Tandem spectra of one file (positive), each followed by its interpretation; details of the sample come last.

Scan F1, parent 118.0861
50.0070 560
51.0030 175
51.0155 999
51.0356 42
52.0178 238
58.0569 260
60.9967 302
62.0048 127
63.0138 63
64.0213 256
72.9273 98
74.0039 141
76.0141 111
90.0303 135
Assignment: The ion is C5H12NO2+. This scan alone may not settle the call. Some main peaks are unassigned, so the spectrum may be mixed. Elutes at 0.9 min.

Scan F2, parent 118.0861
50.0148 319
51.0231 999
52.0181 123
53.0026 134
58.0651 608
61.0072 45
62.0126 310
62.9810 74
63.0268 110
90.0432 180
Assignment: Best ion formula, uncertain: C5H12NO2+. Elutes at 0.8 min.
Peaks:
- 51.0231: C4H3+ (CH9NO2 lost)
- 52.0181: C3H2N+ (C2H10O2 lost)
- 53.0026: C3HO+ (C2H11NO lost)
- 58.0651: C3H8N+ (C2H4O2 lost)

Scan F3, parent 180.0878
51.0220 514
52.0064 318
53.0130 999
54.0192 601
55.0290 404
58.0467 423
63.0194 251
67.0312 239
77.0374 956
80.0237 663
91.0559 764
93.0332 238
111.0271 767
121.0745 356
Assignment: Ion C7H10N5O+, likely [M+H]+ of C7H9N5O; structure open. This scan alone may not settle the call. Elutes at 0.7 min.
Peaks:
- 51.0220: C4H3+
- 53.0130: C2HN2+
- 55.0290: C2H3N2+
- 80.0237: C3H2N3+
Ranked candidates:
- 7-Ethyl-guanine, CC[n+]1c[nH]c2nc(N)[nH]c(=O)c21 as [M+H]+ 0.11
- CN(C)c1nc2nc[nH]c2c(=O)[nH]1 as [M+H]+ 0.09
- N2-Ethyl-guanine, CCNc1nc2nc[nH]c2c(=O)[nH]1 as [M+H]+ 0.03
- 2-amino-9-ethyl-1,7-dihydropurin-9-ium-6-one, CC[n+]1c[nH]c2c(=O)[nH]c(N)nc21 as [M+H]+ 0.03
- none of these 0.74

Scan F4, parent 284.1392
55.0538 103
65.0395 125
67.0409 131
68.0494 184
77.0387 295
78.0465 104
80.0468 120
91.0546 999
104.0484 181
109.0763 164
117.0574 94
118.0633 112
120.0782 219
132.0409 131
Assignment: Ion C16H18N3O2+, likely [M+H]+ of C16H17N3O2; structure open. Elutes at 0.8 min.
Peaks:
- 55.0538: C4H7+
- 65.0395: C5H5+
- 68.0494: C4H6N+
- 77.0387: C6H5+
- 91.0546: C7H7+
- 104.0484: C7H6N+
- 109.0763: C6H9N2+
- 118.0633: C8H8N+

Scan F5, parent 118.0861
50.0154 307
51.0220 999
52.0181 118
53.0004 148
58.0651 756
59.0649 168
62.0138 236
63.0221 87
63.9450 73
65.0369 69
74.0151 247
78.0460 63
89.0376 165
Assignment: Best ion formula, uncertain: C5H12NO2+. Elutes at 0.8 min.
Peaks:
- 51.0220: C4H3+ (CH9NO2 lost)
- 52.0181: C3H2N+ (C2H10O2 lost)
- 53.0004: C3HO+ (C2H11NO lost)
- 58.0651: C3H8N+ (C2H4O2 lost)
- 65.0369: C5H5+ (2 H2O + NH3 lost)

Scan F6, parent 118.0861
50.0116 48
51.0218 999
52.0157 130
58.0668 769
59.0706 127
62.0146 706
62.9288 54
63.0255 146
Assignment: The ion is C5H12NO2+. This scan alone may not settle the call. Elutes at 0.7 min.

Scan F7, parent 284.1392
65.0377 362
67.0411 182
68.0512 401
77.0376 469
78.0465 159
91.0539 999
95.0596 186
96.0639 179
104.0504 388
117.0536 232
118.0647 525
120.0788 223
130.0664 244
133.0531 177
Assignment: Ion C16H18N3O2+, likely [M+H]+ of C16H17N3O2; structure open. Elutes at 0.8 min.
Peaks:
- 65.0377: C5H5+
- 77.0376: C6H5+
- 91.0539: C7H7+
- 95.0596: C5H7N2+
- 104.0504: C7H6N+
- 118.0647: C8H8N+
- 120.0788: C8H10N+

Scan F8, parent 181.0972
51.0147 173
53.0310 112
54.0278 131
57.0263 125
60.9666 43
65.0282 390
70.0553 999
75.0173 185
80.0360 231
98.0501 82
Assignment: The ion is C9H13N2O2+. This scan alone may not settle the call. Some main peaks are unassigned, so the spectrum may be mixed. Elutes at 0.6 min.

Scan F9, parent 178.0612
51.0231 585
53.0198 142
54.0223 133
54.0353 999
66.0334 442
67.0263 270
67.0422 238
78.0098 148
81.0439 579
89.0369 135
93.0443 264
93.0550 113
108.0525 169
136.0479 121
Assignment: Ion C8H8N3O2+, likely [M+H]+ of C8H7N3O2; structure open. This scan alone may not settle the call. Elutes at 0.7 min.
Peaks:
- 51.0231: C4H3+
- 54.0353: C3H4N+
- 66.0334: C4H4N+
- 81.0439: C4H5N2+ (C4H3NO2 lost)
- 89.0369: C7H5+ (CH3N3O2 lost)
- 93.0443: C5H5N2+ (C3H3NO2 lost)

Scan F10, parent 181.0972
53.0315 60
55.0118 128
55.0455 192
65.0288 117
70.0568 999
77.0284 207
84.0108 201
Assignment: Best ion formula, uncertain: C9H13N2O2+. This scan alone may not settle the call. Some main peaks are unassigned, so the spectrum may be mixed. Elutes at 0.6 min.

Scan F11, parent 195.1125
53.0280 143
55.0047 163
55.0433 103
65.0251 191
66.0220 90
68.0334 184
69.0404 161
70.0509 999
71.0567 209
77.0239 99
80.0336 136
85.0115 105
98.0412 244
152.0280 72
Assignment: Ion C10H15N2O2+, likely [M+H]+ of C10H14N2O2; structure open. This scan alone may not settle the call. Elutes at 0.9 min.

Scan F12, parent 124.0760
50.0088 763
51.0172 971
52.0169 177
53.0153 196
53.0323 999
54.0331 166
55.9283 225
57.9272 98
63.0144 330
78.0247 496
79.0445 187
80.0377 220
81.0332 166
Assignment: Ion C7H10NO+, likely [M+H]+ of C7H9NO; structure open. Some main peaks are unassigned, so the spectrum may be mixed. Elutes at 0.6 min.

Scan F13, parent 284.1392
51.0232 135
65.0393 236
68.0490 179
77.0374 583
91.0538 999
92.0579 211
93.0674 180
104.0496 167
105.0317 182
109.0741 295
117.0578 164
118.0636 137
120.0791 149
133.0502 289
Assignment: Ion C16H18N3O2+, likely [M+H]+ of C16H17N3O2; structure open. Elutes at 0.8 min.
Peaks:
- 51.0232: C4H3+
- 65.0393: C5H5+
- 68.0490: C4H6N+
- 77.0374: C6H5+
- 91.0538: C7H7+
- 104.0496: C7H6N+
- 109.0741: C6H9N2+
- 118.0636: C8H8N+
- 120.0791: C8H10N+

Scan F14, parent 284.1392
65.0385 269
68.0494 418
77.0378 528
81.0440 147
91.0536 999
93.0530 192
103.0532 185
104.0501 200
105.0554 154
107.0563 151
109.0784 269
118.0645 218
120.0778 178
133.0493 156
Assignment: Ion C16H18N3O2+, likely [M+H]+ of C16H17N3O2; structure open. Elutes at 0.7 min.
Peaks:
- 65.0385: C5H5+
- 68.0494: C4H6N+
- 77.0378: C6H5+
- 81.0440: C4H5N2+
- 91.0536: C7H7+
- 103.0532: C8H7+
- 104.0501: C7H6N+
- 118.0645: C8H8N+
- 120.0778: C3H10N3O2+

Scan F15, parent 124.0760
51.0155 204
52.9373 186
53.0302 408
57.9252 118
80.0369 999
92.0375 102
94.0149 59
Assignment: The ion is C7H10NO+. Some main peaks are unassigned, so the spectrum may be mixed. Elutes at 0.6 min.

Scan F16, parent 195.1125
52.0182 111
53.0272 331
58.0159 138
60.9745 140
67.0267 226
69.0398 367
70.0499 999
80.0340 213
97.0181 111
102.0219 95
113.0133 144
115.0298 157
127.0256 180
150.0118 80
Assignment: Best ion formula, uncertain: C10H15N2O2+. This scan alone may not settle the call. Some main peaks are unassigned, so the spectrum may be mixed. Elutes at 0.8 min.

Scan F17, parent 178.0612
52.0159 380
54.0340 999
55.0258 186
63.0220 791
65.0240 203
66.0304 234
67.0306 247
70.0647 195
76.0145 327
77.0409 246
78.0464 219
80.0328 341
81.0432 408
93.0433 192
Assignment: Best ion formula, uncertain: C8H8N3O2+. Elutes at 0.7 min.
Peaks:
- 54.0340: C3H4N+
- 63.0220: C5H3+
- 81.0432: C4H5N2+ (C4H3NO2 lost)
- 93.0433: C5H5N2+ (C3H3NO2 lost)

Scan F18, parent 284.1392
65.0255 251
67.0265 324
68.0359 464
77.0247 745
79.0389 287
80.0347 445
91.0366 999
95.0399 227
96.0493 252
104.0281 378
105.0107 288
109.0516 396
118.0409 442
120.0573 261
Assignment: Ion C16H18N3O2+, likely [M+H]+ of C16H17N3O2; structure open. This scan alone may not settle the call. Elutes at 0.9 min.

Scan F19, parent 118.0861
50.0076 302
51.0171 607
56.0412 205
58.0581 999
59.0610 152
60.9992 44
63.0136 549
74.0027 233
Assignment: The ion is C5H12NO2+. This scan alone may not settle the call. Some main peaks are unassigned, so the spectrum may be mixed. Elutes at 0.9 min.

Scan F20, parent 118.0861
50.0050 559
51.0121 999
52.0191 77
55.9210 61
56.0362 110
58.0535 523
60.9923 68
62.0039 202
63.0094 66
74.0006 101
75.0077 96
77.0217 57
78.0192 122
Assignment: The ion is C5H12NO2+. This scan alone may not settle the call. Some main peaks are unassigned, so the spectrum may be mixed. Elutes at 0.8 min.

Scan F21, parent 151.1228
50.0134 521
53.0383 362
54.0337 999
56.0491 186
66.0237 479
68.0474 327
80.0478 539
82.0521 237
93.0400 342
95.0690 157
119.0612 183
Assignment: Ion C9H15N2+, likely [M+H]+ of C9H14N2; structure open. Elutes at 0.8 min.
Peaks:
- 53.0383: C4H5+ (C5H10N2 lost)
- 54.0337: C3H4N+ (C6H11N lost)
- 56.0491: C3H6N+ (C6H9N lost)
- 80.0478: C5H6N+ (C4H9N lost)
Ranked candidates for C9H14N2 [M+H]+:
- 1-(dimethylamino)cyclohex-2-ene-1-carbonitrile, CN(C)C1(C#N)C=CCCC1 (in silico) 0.07
- N#CCCCCN1C=CCC1 (in silico) 0.03
- none of these 0.90

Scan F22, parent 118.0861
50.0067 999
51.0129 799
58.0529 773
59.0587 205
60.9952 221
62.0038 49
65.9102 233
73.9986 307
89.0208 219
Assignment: The ion is C5H12NO2+. This scan alone may not settle the call. Some main peaks are unassigned, so the spectrum may be mixed. Elutes at 0.9 min.

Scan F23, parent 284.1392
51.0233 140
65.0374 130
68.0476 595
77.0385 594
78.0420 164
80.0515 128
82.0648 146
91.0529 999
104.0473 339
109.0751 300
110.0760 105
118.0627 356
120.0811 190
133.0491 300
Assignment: Ion C16H18N3O2+, likely [M+H]+ of C16H17N3O2; structure open. Elutes at 0.7 min.
Peaks:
- 51.0233: C4H3+
- 65.0374: C5H5+
- 77.0385: C6H5+
- 82.0648: C5H8N+
- 91.0529: C7H7+
- 109.0751: C6H9N2+
- 120.0811: C8H10N+

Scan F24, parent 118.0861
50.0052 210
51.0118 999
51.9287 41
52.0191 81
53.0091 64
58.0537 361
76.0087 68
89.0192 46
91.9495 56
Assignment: The ion is C5H12NO2+. Elutes at 0.8 min.

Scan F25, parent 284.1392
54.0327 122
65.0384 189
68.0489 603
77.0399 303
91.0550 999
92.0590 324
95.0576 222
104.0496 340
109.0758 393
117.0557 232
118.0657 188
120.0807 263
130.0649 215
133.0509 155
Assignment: Ion C16H18N3O2+, likely [M+H]+ of C16H17N3O2; structure open. This scan alone may not settle the call. Elutes at 0.8 min.
Peaks:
- 54.0327: C3H4N+
- 65.0384: C5H5+
- 68.0489: C4H6N+
- 77.0399: C6H5+
- 91.0550: C7H7+
- 104.0496: C7H6N+
- 109.0758: C6H9N2+
- 118.0657: C8H8N+
- 120.0807: C8H10N+
- 130.0649: C9H8N+

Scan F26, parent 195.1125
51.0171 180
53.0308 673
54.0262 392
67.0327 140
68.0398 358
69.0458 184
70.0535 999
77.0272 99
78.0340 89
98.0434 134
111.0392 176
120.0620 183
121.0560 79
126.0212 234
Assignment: Best ion formula, uncertain: C10H15N2O2+. This scan alone may not settle the call. Some main peaks are unassigned, so the spectrum may be mixed. Elutes at 0.9 min.

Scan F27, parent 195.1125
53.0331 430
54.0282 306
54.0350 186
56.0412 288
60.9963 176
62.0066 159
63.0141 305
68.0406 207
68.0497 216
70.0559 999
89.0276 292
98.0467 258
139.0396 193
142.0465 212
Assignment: Best ion formula, uncertain: C10H15N2O2+. This scan alone may not settle the call. Some main peaks are unassigned, so the spectrum may be mixed. Elutes at 0.9 min.

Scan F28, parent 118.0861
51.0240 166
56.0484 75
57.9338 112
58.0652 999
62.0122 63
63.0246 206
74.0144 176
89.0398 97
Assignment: The ion is C5H12NO2+. This scan alone may not settle the call. Elutes at 0.8 min.
Peaks:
- 51.0240: C4H3+ (CH9NO2 lost)
- 56.0484: C3H6N+ (C2H6O2 lost)
- 58.0652: C3H8N+ (C2H4O2 lost)

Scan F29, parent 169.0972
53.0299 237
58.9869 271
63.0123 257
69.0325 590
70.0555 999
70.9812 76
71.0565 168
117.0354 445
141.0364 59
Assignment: Best ion formula, uncertain: C8H13N2O2+. This scan alone may not settle the call. Some main peaks are unassigned, so the spectrum may be mixed. Elutes at 0.6 min.

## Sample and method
Organism: Antarctic bacteria
Acquired on: Agilent QTOF
Medium: M2
Data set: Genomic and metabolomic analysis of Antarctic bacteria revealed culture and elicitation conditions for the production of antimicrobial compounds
Keywords: Metabolome, Antarctic, Bacteria
Accession: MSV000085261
